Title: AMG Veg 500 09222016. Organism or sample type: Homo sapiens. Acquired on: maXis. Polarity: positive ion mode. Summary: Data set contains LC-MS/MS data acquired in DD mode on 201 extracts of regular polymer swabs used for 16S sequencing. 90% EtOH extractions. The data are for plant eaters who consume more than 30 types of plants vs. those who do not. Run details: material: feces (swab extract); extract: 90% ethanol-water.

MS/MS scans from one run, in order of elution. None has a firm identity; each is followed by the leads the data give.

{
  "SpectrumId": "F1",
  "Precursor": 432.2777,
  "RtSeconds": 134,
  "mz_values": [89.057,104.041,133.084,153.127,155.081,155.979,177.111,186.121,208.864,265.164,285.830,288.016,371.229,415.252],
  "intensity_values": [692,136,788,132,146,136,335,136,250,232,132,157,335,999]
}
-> Best ion formula, uncertain: C18H42NO10+. Another ion of the same compound would help confirm this.

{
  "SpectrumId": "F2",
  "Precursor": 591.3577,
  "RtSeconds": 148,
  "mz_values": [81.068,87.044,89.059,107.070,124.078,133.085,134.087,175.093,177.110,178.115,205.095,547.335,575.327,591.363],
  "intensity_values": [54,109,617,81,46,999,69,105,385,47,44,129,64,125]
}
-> Assigned ions: 177.110 C8H17O4+, 133.085 C6H13O3+, 89.059 C4H9O2+. Likely HO-PEG13-OH, OCCOCCOCCOCCOCCOCCOCCOCCOCCOCCOCCOCCOCCO (C26H54O14, [M+H]+). Likely class: Organooxygen compounds.
Chance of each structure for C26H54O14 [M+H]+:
- HO-PEG13-OH, OCCOCCOCCOCCOCCOCCOCCOCCOCCOCCOCCOCCOCCO 88%
- other 12%

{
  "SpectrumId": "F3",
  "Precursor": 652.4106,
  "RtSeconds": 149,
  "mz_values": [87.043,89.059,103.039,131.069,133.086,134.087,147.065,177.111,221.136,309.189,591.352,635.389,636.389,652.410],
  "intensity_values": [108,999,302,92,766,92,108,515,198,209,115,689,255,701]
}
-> Fragments: 177.111 C8H17O4+, 133.086 C6H13O3+, 103.039 C4H7O3+, 89.059 C4H9O2+. Likely HO-PEG14-OH, OCCOCCOCCOCCOCCOCCOCCOCCOCCOCCOCCOCCOCCOCCO (C28H58O15, [M+NH4]+). Likely class: Organooxygen compounds.
Chance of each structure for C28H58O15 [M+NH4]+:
- HO-PEG14-OH, OCCOCCOCCOCCOCCOCCOCCOCCOCCOCCOCCOCCOCCOCCO 83%
- other 17%

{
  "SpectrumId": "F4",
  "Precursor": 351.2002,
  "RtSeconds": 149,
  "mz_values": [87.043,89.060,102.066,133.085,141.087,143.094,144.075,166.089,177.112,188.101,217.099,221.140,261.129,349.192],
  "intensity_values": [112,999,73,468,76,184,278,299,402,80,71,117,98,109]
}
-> No annotation.

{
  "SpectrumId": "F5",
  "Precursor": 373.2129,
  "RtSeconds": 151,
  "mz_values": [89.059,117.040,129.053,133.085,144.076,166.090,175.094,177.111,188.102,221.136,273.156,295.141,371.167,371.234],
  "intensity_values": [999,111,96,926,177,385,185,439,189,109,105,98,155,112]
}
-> Not annotated.

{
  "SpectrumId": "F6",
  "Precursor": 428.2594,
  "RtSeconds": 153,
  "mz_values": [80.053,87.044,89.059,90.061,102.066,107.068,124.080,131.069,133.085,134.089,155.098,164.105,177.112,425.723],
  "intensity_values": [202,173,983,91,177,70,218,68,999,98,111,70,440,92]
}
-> Unassigned.

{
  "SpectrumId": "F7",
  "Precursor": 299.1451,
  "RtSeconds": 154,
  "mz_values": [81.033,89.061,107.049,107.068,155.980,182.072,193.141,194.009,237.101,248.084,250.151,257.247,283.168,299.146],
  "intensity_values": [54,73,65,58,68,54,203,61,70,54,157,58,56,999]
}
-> Not annotated.

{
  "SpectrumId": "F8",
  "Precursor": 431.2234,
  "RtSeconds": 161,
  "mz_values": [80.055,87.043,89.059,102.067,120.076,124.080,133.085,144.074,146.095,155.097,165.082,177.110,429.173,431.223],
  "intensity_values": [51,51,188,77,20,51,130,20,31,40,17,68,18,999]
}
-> Best ion formula, uncertain: C19H36NaO9+. Another ion of the same compound would help confirm this.

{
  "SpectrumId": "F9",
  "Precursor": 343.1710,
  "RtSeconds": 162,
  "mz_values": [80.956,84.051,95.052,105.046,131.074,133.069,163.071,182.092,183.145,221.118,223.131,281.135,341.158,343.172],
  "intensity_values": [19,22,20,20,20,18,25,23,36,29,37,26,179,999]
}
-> Not annotated.

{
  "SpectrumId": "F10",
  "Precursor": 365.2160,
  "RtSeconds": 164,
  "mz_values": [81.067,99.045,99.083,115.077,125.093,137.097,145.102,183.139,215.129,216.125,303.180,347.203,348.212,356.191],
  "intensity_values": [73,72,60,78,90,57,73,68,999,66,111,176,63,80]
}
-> The ion is C17H33O8+. A better scan would help confirm this.

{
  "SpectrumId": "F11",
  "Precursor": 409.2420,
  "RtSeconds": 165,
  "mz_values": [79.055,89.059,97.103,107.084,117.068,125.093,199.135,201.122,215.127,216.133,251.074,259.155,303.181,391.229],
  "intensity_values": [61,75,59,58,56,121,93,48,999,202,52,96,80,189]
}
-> Likely formula C19H36O9 ([M+H]+, ion C19H37O9+). A better scan would help confirm this.
Chance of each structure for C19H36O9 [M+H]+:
- O=C(O)CCCCCCCC(=O)OCCOCCOCCOCCOCCO (in silico) 16%
- other 84%

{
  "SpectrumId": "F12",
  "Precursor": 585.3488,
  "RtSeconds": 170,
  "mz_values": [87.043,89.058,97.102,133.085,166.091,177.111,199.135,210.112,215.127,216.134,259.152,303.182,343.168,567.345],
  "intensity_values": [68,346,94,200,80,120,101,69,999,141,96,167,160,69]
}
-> Likely formula C27H52O13 ([M+H]+, ion C27H53O13+). A better scan would help confirm this.
Chance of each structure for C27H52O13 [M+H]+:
- O=C(O)CCCCCCCC(=O)OCCOCCOCCOCCOCCOCCOCCOCCOCCO (in silico) 14%
- O=C(CCCCCCCC(=O)OCCOCCOCCOCCOCCO)OCCOCCOCCOCCO (in silico) 3%
- other 83%

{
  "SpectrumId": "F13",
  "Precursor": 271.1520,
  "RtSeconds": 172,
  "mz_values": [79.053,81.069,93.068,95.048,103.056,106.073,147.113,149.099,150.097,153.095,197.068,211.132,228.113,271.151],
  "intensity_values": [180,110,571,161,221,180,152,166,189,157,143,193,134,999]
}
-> Unassigned.

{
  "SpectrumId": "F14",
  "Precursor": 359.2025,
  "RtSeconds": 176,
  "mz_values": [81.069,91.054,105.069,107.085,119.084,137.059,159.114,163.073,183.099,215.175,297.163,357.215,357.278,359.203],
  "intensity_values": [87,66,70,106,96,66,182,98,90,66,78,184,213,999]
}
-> Best ion formula, uncertain: C22H31O2S+. A better scan would help confirm this.

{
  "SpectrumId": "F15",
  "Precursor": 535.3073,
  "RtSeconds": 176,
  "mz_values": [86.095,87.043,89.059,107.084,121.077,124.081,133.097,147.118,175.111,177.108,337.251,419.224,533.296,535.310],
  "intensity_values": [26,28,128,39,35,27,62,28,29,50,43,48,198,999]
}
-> Not annotated.

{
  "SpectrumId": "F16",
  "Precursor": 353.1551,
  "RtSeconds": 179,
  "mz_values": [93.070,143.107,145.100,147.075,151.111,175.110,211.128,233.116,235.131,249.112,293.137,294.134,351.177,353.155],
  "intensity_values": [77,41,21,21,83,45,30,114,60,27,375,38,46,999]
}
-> Best ion formula, uncertain: C16H26NaO7+. A better scan would help confirm this.

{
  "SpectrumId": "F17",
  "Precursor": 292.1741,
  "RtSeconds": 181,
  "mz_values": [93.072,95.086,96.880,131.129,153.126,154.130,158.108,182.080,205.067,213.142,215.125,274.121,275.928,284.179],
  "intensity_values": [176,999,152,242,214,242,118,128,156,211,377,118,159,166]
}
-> Best ion formula, uncertain: C13H26NO6+. Another ion of the same compound would help confirm this.

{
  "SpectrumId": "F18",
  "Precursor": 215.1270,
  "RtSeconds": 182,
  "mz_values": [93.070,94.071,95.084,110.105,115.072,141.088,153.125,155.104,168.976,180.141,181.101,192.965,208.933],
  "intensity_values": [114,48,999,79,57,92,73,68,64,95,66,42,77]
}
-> Likely formula C11H18O4 ([M+H]+, ion C11H19O4+). A better scan would help confirm this.
Chance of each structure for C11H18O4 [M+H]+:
- [2-(acetyloxymethyl)cyclopentyl]methyl acetate, CC(=O)OCC1CCCC1COC(C)=O 8%
- [1-(acetyloxymethyl)cyclopentyl]methyl acetate, CC(=O)OCC1(COC(C)=O)CCCC1 5%
- [(1R,2R)-2-acetyloxycycloheptyl] acetate, CC(=O)OC1CCCCCC1OC(C)=O 3%
- other 84%

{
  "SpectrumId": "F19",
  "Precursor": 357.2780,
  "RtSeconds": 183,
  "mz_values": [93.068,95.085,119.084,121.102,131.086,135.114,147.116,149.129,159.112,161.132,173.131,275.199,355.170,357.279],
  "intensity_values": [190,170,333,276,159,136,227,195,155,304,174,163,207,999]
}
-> No annotation.

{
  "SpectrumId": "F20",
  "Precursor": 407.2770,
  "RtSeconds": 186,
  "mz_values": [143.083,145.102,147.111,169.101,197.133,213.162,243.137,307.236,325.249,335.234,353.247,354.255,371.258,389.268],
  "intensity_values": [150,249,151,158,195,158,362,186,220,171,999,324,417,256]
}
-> Best ion formula, uncertain: C24H39O5+.

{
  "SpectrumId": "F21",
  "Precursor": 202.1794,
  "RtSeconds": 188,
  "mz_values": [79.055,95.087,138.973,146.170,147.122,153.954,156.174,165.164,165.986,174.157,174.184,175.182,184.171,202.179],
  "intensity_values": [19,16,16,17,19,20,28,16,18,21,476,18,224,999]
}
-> Likely formula C11H23NO2 ([M+H]+, ion C11H24NO2+). A better scan would help confirm this.

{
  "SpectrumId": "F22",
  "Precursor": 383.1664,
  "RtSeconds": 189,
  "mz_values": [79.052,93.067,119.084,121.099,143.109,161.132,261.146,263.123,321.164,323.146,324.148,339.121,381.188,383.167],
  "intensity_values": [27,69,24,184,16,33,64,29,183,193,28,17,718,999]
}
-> Peaks explained: 323.146 C17H23O6+, 121.099 C9H13+. Likely formula C17H28O8 ([M+Na]+, ion C17H28NaO8+).

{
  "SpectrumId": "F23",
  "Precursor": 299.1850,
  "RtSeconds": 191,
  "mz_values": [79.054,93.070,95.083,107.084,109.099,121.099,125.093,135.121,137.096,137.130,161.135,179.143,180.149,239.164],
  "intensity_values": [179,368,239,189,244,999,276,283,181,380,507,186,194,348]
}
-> Main product ions: 121.099 C9H13+, 107.084 C8H11+. Best ion formula, uncertain: C16H27O5+.

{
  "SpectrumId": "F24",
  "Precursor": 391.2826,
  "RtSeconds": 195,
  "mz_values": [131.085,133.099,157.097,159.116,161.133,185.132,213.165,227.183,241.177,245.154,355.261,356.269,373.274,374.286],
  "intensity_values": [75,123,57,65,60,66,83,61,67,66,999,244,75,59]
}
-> Best ion formula, uncertain: C24H39O4+. A better scan would help confirm this.
Chance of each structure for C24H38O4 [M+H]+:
- 12-Ketolithocholic acid, CC(CCC(=O)O)C1CCC2C3CCC4CC(O)CCC4(C)C3CC(=O)C12C 9%
- 3beta-Hydroxy-11-oxo-5beta-cholan-24-oic Acid, CC(CCC(=O)O)C1CCC2C3CCC4CC(O)CCC4(C)C3C(=O)CC12C 5%
- other 86%

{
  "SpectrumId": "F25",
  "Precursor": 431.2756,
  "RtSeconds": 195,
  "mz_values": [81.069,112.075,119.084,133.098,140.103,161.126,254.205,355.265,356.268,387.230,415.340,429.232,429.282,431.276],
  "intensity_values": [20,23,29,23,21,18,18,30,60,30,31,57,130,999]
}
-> No annotation.

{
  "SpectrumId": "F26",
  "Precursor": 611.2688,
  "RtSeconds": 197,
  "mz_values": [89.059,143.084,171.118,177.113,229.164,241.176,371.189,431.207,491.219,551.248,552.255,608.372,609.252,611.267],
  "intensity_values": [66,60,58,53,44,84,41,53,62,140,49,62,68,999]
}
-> No annotation.

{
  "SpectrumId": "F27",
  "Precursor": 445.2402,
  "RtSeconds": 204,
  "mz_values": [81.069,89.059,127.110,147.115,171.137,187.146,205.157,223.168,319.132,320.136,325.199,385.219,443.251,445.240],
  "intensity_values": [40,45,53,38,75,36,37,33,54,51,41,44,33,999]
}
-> Likely formula C20H38O9 ([M+Na]+, ion C20H38NaO9+). A better scan would help confirm this.
Chance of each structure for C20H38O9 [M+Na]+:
- CCCCCCCC(=O)OCCOCCOCCOCCOCCOCC(=O)O 42%
- CCCCC(CC)C(=O)OCCOCCOCCOCCOCCOCC(=O)O 5%
- other 53%

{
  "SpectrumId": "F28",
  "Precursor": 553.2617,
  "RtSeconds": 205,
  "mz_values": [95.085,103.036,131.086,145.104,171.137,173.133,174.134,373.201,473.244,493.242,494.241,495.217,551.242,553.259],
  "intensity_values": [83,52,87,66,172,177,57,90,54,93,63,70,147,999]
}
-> The ion is C26H42NaO11+. A better scan would help confirm this.

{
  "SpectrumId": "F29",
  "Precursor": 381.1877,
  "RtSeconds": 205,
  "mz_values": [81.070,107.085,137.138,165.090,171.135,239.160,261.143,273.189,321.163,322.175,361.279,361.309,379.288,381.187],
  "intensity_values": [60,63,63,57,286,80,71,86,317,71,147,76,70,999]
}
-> Peaks explained: 321.163 C16H26NaO5+, 261.143 C14H22NaO3+, 239.160 C12H24NaO3+, 107.085 C8H11+. Best ion formula, uncertain: C18H30NaO7+.
